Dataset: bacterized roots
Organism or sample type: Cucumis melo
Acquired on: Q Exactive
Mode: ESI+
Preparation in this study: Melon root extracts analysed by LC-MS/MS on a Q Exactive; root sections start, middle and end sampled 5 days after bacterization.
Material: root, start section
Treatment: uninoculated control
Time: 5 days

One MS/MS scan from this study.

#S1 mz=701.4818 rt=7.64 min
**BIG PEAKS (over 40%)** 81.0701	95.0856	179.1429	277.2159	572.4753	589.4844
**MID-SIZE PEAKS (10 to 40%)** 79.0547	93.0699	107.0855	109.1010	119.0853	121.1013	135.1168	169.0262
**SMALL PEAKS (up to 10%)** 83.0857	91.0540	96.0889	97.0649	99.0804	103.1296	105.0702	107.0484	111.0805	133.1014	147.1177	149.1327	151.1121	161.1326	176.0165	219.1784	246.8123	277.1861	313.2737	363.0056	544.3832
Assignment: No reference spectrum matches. No formula scored well. Small ions: 161.1326 C12H17+, 151.1121 C10H15O+, 149.1327 C11H17+, 135.1168 C10H15+, 133.1014 C10H13+, 119.0853 C9H11+, 111.0805 C7H11O+, 109.1010 C8H13+, 107.0855 C8H11+, 105.0702 C8H9+, 99.0804 C6H11O+, 95.0856 C7H11+, 93.0699 C7H9+, 91.0540 C7H7+, 83.0857 C6H11+, 81.0701 C6H9+, 79.0547 C6H7+.
